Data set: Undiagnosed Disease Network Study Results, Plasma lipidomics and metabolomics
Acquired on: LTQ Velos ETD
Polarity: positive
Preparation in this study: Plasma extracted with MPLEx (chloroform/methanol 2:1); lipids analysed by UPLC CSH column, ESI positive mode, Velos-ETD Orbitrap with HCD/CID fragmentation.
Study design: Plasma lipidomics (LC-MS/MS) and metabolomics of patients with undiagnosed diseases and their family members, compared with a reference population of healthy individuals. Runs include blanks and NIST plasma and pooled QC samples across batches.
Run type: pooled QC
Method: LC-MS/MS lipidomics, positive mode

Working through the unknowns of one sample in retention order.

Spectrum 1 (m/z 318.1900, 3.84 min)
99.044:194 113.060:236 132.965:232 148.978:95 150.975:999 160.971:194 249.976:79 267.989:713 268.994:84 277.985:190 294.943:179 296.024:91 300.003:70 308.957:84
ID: Composition C15H28NO6+; not identified further. This scan alone may not settle the call.

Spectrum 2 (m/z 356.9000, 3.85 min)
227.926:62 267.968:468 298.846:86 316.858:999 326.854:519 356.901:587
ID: Likely inorganic or metal-containing ion. (p = 0.80)

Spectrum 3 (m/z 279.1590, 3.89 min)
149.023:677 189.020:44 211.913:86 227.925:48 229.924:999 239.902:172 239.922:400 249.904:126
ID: Ion formula probably C16H23O4+. Much of the strong signal is not assigned to this ion.

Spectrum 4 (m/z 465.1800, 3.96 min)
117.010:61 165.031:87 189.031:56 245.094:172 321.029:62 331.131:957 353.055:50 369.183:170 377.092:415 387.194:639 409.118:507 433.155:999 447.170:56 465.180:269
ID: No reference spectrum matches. Candidate ion formulas, none certain: C20H35O8P2+ (98% of fragment height). The first would be C20H34O8P2 as [M+H]+. If C20H35O8P2+: fragments: 447.170 C20H33O7P2+, 433.155 C19H31O7P2+, 409.118 C16H27O8P2+, 377.092 C15H23O7P2+, 369.183 C19H30O5P+, 353.055 C12H19O8P2+, 321.029 C11H15O7P2+, 245.094 C11H18O4P+, 189.031 C7H10O4P+, 165.031 C5H10O4P+. Losses from the precursor: CH4O to 433.155, C4H8 to 409.118.

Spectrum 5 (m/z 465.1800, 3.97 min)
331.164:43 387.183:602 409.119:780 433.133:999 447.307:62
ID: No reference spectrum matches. Candidate ion formulas, none certain: C29H25N2O4+ (79% of fragment height). The first would be C29H24N2O4 as [M+H]+. Losses from the precursor: C4H8 to 409.119.

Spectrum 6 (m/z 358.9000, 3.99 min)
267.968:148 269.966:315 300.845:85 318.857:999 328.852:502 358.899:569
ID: Likely inorganic or metal-containing ion. (p = 0.80)

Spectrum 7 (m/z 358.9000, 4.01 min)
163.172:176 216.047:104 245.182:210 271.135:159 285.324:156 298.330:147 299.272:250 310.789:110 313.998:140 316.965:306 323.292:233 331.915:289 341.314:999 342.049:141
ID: Likely inorganic or metal-containing ion. This scan alone may not settle the call. (p = 0.78)

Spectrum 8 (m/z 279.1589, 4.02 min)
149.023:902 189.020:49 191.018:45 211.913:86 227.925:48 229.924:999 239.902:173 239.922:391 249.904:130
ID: Ion formula probably C16H23O4+. Much of the strong signal is not assigned to this ion.

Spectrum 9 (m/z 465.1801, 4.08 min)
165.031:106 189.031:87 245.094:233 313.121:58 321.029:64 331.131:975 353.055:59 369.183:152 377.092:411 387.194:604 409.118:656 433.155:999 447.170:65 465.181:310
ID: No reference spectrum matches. Candidate ion formulas, none certain: C20H35O8P2+ (100% of fragment height). The first would be C20H34O8P2 as [M+H]+. If C20H35O8P2+: main product ions: 447.170 C20H33O7P2+, 433.155 C19H31O7P2+, 409.118 C16H27O8P2+, 377.092 C15H23O7P2+, 369.183 C19H30O5P+, 353.055 C12H19O8P2+, 321.029 C11H15O7P2+, 313.121 C15H22O5P+, 245.094 C11H18O4P+, 189.031 C7H10O4P+, 165.031 C5H10O4P+. Losses from the precursor: CH4O to 433.155, C4H8 to 409.118.

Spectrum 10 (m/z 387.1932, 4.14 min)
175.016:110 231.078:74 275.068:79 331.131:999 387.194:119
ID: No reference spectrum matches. Candidate ion formulas, none certain: C19H32O6P+ (100% of fragment height). Losses from the precursor: C4H8 to 331.131.

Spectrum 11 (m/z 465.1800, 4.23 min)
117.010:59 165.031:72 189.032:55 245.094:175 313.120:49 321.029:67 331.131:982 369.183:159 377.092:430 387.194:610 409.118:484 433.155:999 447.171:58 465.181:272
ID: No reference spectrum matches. Candidate ion formulas, none certain: C20H35O8P2+ (100% of fragment height). The first would be C20H34O8P2 as [M+H]+. If C20H35O8P2+: fragments: 447.171 C20H33O7P2+, 433.155 C19H31O7P2+, 409.118 C16H27O8P2+, 377.092 C15H23O7P2+, 369.183 C19H30O5P+, 321.029 C11H15O7P2+, 313.120 C15H22O5P+, 245.094 C11H18O4P+, 189.032 C7H10O4P+, 165.031 C5H10O4P+. Losses from the precursor: CH4O to 433.155, C4H8 to 409.118.

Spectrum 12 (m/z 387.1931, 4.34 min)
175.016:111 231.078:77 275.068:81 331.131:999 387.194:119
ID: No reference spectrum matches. Candidate ion formulas, none certain: C19H32O6P+ (100% of fragment height). Losses from the precursor: C4H8 to 331.131.

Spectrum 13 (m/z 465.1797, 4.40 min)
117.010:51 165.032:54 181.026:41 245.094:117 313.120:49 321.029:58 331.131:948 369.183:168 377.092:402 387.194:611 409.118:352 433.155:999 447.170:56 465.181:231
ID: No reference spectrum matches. Candidate ion formulas, none certain: C20H35O8P2+ (100% of fragment height). The first would be C20H34O8P2 as [M+H]+. If C20H35O8P2+: fragments: 447.170 C20H33O7P2+, 433.155 C19H31O7P2+, 409.118 C16H27O8P2+, 377.092 C15H23O7P2+, 369.183 C19H30O5P+, 321.029 C11H15O7P2+, 313.120 C15H22O5P+, 245.094 C11H18O4P+, 181.026 C5H10O5P+, 165.032 C5H10O4P+. Losses from the precursor: CH4O to 433.155, C4H8 to 409.118.

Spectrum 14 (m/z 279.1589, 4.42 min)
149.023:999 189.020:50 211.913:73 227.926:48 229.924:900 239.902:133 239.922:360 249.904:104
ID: Likely Dibutyl phthalate, CCCCOC(=O)c1ccccc1C(=O)OCCCC or a close isomer (C16H22O4, [M+H]+). Much of the strong signal is not assigned to this ion.

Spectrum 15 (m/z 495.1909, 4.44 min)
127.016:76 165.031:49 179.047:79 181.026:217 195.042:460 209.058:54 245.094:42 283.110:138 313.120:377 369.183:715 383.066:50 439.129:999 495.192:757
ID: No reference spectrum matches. Candidate ion formulas, none certain: C21H37O9P2+ (100% of fragment height). The first would be C21H36O9P2 as [M+H]+. If C21H37O9P2+: fragment formulas: 439.129 C17H29O9P2+, 383.066 C13H21O9P2+, 369.183 C19H30O5P+, 313.120 C15H22O5P+, 283.110 C14H20O4P+, 245.094 C11H18O4P+, 209.058 C7H14O5P+, 195.042 C6H12O5P+, 181.026 C5H10O5P+, 179.047 C6H12O4P+, 165.031 C5H10O4P+, 127.016 C2H8O4P+. Losses from the precursor: C4H8 to 439.129.

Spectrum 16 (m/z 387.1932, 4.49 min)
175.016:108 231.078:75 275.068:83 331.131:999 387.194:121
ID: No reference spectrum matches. Candidate ion formulas, none certain: C19H32O6P+ (100% of fragment height). Losses from the precursor: C4H8 to 331.131.

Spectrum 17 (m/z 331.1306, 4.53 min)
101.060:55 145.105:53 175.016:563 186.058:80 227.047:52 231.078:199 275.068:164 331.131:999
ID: Ion formula probably C15H24O6P+. (p = 0.50).
Ranked candidates for C15H23O6P [M+H]+: CCCCOP(=O)(OCC1(CO)COC1)Oc1ccccc1 (in silico) (0.15); something else (0.85)
Peak assignments: 101.060 C5H9O2+; 175.016 C6H8O4P+; 227.047 C10H12O4P+; 231.078 C10H16O4P+; 275.068 C11H16O6P+ (loss of C4H8); 331.131 precursor

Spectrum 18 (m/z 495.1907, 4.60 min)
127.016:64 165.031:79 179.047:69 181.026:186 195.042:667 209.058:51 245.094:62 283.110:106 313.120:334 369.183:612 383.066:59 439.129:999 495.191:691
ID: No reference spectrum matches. Candidate ion formulas, none certain: C21H37O9P2+ (96% of fragment height). The first would be C21H36O9P2 as [M+H]+. If C21H37O9P2+: fragments: 439.129 C17H29O9P2+, 383.066 C13H21O9P2+, 369.183 C19H30O5P+, 313.120 C15H22O5P+, 283.110 C14H20O4P+, 245.094 C11H18O4P+, 209.058 C7H14O5P+, 195.042 C6H12O5P+, 181.026 C5H10O5P+, 179.047 C6H12O4P+, 165.031 C5H10O4P+, 127.016 C2H8O4P+. Losses from the precursor: C4H8 to 439.129.

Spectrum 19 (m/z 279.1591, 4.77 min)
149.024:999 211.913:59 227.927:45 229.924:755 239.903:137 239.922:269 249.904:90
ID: Likely Dibutyl phthalate, CCCCOC(=O)c1ccccc1C(=O)OCCCC or a close isomer (C16H22O4, [M+H]+). Much of the strong signal is not assigned to this ion.

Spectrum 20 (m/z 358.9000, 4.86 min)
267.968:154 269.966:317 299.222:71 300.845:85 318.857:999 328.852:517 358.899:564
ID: Likely inorganic or metal-containing ion. (p = 0.80)

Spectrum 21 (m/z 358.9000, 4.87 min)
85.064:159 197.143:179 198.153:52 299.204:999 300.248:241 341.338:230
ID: Likely inorganic or metal-containing ion. This scan alone may not settle the call. (p = 0.78)

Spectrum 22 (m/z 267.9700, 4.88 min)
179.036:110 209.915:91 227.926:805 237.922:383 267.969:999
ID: Likely inorganic or metal-containing ion. (p = 0.80)

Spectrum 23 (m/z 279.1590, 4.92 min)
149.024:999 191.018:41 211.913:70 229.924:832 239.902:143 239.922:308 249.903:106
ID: Likely Dibutyl phthalate, CCCCOC(=O)c1ccccc1C(=O)OCCCC or a close isomer (C16H22O4, [M+H]+). Much of the strong signal is not assigned to this ion.

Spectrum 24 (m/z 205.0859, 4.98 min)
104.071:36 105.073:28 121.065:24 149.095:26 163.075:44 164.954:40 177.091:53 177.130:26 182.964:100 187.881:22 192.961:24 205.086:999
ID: Ion formula probably C12H13O3+.

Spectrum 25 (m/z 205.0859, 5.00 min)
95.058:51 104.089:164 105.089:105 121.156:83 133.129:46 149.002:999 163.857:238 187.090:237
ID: Composition C12H13O3+; not identified further. This scan alone may not settle the call. Much of the strong signal is not assigned to this ion.

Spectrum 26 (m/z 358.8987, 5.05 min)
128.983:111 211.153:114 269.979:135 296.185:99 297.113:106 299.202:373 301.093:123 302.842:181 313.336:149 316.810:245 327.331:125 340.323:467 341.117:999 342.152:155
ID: Likely inorganic or metal-containing ion. This scan alone may not settle the call. (p = 0.78)

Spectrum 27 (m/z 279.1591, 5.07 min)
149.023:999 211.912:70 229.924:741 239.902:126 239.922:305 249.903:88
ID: Likely Dibutyl phthalate, CCCCOC(=O)c1ccccc1C(=O)OCCCC or a close isomer (C16H22O4, [M+H]+). Much of the strong signal is not assigned to this ion.

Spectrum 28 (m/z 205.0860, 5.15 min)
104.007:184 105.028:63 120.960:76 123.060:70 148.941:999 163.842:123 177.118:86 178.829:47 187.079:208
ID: Ion formula probably C12H13O3+. This scan alone may not settle the call. Much of the strong signal is not assigned to this ion.

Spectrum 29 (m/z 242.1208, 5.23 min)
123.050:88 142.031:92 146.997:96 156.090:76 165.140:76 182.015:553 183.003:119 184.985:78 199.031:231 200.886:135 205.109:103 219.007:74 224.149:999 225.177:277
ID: Ion formula probably C12H20NO2S+. This scan alone may not settle the call. Much of the strong signal is not assigned to this ion.
